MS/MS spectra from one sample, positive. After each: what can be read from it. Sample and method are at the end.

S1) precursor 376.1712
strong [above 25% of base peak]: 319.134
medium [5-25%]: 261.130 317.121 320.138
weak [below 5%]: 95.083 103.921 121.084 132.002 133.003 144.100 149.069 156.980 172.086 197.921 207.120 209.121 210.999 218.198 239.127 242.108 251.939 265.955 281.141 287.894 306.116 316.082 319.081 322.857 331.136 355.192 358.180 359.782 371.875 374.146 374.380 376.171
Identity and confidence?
Ion formula probably C15H26N3O8+. This scan alone may not settle the call. Much of the strong signal is not assigned to this ion. RT = 145 s

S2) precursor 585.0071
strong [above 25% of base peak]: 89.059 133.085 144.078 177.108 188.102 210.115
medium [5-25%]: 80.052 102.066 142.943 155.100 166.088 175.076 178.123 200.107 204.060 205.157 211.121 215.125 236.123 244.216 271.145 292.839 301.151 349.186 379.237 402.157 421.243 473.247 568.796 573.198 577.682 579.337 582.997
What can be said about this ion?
Fragments with one fitting formula: 102.066 C3H8N3O+, 89.059 C4H9O2+. Often a marker: 89.059 (polyethylene glycol unit); isomers are possible. RT = 233 s

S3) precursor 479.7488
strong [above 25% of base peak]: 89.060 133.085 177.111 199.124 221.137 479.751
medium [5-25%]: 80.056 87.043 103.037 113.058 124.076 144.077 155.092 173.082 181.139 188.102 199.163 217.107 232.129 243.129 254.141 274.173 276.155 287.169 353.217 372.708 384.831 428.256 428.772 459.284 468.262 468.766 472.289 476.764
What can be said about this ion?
Fragments with one fitting formula: 155.092 C6H11N4O+, 124.076 C7H10NO+, 89.060 C4H9O2+, 87.043 C4H7O2+. Often a marker: 89.060 (polyethylene glycol unit); isomers are possible. RT = 203 s

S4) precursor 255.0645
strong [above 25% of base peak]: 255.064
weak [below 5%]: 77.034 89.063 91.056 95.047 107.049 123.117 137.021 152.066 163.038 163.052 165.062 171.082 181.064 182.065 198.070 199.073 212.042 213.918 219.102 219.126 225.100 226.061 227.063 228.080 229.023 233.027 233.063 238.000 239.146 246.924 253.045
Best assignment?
Ion formula C15H11O4+; adduct and structure open. RT = 207 s

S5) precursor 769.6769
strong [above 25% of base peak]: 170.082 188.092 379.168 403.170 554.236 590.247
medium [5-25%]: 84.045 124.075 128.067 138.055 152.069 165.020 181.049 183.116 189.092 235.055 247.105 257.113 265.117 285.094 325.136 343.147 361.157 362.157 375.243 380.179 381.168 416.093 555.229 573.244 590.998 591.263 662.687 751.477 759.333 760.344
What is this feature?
Fragments with one fitting formula: 170.082 C8H12NO3+, 84.045 C4H6NO+. Often a marker: 84.045 (glutamate or glutamine fragment); isomers are possible. RT = 147 s

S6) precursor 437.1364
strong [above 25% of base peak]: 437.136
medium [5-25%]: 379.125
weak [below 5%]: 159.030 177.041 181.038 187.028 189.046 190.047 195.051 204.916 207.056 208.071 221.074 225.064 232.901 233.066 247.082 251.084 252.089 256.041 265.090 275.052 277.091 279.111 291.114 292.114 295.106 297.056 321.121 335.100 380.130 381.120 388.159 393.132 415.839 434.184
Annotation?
Likely metal adduct ion. (p = 0.59). RT = 152 s

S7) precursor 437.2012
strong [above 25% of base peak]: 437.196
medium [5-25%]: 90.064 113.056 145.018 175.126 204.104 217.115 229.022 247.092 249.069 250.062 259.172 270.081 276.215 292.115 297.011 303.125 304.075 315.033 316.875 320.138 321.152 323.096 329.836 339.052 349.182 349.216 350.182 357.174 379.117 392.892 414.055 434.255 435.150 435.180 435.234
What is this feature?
Ion formula probably C18H30N4NaO7+. Another ion of the same compound would help confirm this. RT = 154 s

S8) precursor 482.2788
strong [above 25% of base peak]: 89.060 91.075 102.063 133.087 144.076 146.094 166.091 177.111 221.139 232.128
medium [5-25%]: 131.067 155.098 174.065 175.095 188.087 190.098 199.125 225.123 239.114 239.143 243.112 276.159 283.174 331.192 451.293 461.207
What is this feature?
Fragments with one fitting formula: 144.076 C5H10N3O2+, 133.087 C6H13O3+, 91.075 C4H11O2+, 89.060 C4H9O2+. Often a marker: 133.087 (polyethylene glycol unit), 89.060 (polyethylene glycol unit); isomers are possible. RT = 224 s

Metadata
Source: Homo sapiens
MS platform: maXis impact HD
Preparation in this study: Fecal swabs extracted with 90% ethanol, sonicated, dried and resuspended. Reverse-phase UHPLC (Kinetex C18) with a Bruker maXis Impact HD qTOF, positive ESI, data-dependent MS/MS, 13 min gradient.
Extract: 90% ethanol-water
Method: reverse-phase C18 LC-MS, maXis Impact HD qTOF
Material: stool (fecal swab)
Dataset: American Gut Phase 1 - Metabolomics
Tags: human, stool, fecal, metabolome
